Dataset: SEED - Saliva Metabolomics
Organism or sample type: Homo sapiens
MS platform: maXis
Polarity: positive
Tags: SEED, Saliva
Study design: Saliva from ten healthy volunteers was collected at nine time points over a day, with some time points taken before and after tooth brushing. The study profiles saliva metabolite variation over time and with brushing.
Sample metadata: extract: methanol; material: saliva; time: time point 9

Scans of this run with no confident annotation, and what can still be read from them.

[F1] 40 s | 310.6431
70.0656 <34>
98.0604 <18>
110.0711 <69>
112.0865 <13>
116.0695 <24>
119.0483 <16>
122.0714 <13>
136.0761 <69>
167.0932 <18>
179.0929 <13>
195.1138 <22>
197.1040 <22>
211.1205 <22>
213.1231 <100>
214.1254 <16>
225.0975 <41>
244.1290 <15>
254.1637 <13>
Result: By mass alone: 70.0656 C4H8N+.

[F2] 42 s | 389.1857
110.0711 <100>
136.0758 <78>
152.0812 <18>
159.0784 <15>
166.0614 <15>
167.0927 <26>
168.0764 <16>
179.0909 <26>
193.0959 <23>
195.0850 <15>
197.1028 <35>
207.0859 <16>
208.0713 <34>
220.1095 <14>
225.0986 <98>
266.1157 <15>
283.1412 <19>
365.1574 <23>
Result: Unknown.

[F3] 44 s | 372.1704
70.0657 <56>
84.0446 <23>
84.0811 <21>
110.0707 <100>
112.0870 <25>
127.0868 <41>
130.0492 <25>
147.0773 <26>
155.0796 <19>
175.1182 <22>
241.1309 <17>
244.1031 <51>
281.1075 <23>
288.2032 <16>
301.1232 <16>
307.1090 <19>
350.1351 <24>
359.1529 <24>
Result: Neutral losses: C3H9NO2 to 281.1075. By mass alone: 84.0811 C5H10N+, 70.0657 C4H8N+.

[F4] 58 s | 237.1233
70.0652 <8> [C4H8N+]
84.0819 <7> [C5H10N+]
93.0446 <7> [C5H5N2+]
95.0604 <15> [C5H7N2+]
103.0542 <18> [C8H7+]
110.0711 <45>
112.0877 <8>
120.0804 <100> [C8H10N+]
121.0845 <8>
122.0714 <39>
131.0018 <5>
150.0655 <6>
164.9869 <8>
167.0927 <19>
178.0594 <10>
185.1028 <15>
195.1120 <11> [C10H15N2O2+ (loss of C2H2O)]
213.1236 <9>
Result: C12H17N2O3+; most likely C12H16N2O3 as [M+H]+. No structure assigned. Class: Carboxylic acids and derivatives. (p = 0.82)

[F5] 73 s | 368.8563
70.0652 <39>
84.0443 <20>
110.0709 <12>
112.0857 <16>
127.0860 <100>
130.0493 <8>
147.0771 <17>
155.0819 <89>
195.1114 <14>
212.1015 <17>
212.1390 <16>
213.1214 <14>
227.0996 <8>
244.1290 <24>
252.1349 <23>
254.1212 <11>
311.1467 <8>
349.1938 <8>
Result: By mass alone: 70.0652 C4H8N+.

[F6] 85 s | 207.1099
91.0536 <8>
115.0335 <6>
115.0537 <10>
117.0587 <7>
118.0644 <31>
142.0647 <12>
143.0719 <12>
144.0771 <5>
146.0587 <23> [C7H9NNaO+ (loss of C2H7NO)]
147.0615 <6>
207.1094 <100> [precursor]
Result: [M+Na]+ of C9H16N2O2; best candidate, uncertain: N-[3-(2-oxopyrrolidin-1-yl)propyl]acetamide, CC(=O)NCCCN1CCCC1=O. Another ion of the same compound would help confirm this. (p = 0.53)

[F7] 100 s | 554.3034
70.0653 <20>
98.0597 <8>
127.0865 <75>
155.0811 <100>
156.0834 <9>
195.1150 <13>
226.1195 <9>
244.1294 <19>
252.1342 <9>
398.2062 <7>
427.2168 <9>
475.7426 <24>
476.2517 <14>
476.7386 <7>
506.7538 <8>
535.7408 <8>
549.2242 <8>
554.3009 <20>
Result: Neutral losses: C6H6 to 476.2517. By mass alone: 70.0653 C4H8N+.

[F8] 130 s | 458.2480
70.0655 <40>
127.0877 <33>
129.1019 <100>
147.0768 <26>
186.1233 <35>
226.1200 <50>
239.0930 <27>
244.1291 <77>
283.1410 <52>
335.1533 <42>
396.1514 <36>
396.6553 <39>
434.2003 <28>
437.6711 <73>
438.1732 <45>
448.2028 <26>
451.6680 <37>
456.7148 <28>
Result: By mass alone: 70.0655 C4H8N+.

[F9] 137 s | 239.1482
87.0437 <5> [C4H7O2+]
89.0595 <100> [C4H9O2+]
91.0636 <4>
98.9748 <3>
110.0718 <17>
120.0794 <3>
130.9988 <5>
133.0856 <26> [C6H13O3+]
136.0738 <4>
Result: C10H23O6+; most likely C10H22O6 as [M+H]+. No structure assigned. (p = 0.72).
Possible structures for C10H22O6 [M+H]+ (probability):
- pentaethylene glycol, OCCOCCOCCOCCOCCO, p=0.50
- other, p=0.50

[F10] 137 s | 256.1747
70.0647 <4>
83.0611 <4>
84.0831 <4>
89.0597 <100> [C4H9O2+]
110.0699 <19>
110.0970 <4>
112.0487 <5>
115.0528 <4> [C9H7+]
120.0812 <11>
130.9991 <5>
132.0797 <8>
133.0853 <41> [C6H13O3+]
149.0100 <5>
151.0952 <9> [C6H15O4+]
169.0964 <4>
170.0618 <5>
239.1488 <6> [C10H23O6+ (loss of NH3)]
Result: [M+NH4]+ of C10H22O6; best candidate, uncertain: pentaethylene glycol, OCCOCCOCCOCCOCCO. Class: Organooxygen compounds. (p = 0.54).
Possible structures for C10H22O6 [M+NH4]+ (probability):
- pentaethylene glycol, OCCOCCOCCOCCOCCO, p=0.54
- other, p=0.46

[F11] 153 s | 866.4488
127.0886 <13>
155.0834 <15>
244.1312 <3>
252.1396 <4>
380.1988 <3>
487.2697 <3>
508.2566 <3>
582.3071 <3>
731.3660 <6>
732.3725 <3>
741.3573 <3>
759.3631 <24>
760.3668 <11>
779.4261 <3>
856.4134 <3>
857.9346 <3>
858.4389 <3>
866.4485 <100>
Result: By mass alone: 127.0886 C6H11N2O+.

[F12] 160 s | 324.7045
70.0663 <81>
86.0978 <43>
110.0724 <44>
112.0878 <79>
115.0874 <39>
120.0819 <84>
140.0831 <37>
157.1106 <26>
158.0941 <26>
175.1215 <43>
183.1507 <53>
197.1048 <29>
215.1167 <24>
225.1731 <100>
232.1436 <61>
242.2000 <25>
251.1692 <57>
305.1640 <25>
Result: By mass alone: 115.0874 C5H11N2O+, 86.0978 C5H12N+, 70.0663 C4H8N+.

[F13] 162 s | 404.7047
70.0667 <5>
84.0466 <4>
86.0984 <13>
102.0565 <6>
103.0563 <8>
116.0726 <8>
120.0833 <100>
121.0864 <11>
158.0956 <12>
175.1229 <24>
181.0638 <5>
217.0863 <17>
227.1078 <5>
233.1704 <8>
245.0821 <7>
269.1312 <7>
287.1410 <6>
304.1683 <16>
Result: By mass alone: 116.0726 C5H10NO2+, 102.0565 C4H8NO2+, 86.0984 C5H12N+.

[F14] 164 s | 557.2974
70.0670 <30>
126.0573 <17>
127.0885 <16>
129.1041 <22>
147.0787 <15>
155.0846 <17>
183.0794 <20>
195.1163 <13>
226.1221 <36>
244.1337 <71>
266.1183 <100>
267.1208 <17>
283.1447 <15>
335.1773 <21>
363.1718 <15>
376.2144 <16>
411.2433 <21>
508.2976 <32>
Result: Neutral losses: C6H10O4 to 411.2433. By mass alone: 129.1041 C6H13N2O+, 127.0885 C6H11N2O+, 70.0670 C4H8N+.

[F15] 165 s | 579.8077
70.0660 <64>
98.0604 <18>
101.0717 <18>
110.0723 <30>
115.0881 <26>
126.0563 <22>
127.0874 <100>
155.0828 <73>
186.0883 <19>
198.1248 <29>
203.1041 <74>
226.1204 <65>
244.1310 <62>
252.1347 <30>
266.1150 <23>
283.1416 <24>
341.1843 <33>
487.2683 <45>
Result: By mass alone: 115.0881 C5H11N2O+, 101.0717 C4H9N2O+, 70.0660 C4H8N+.
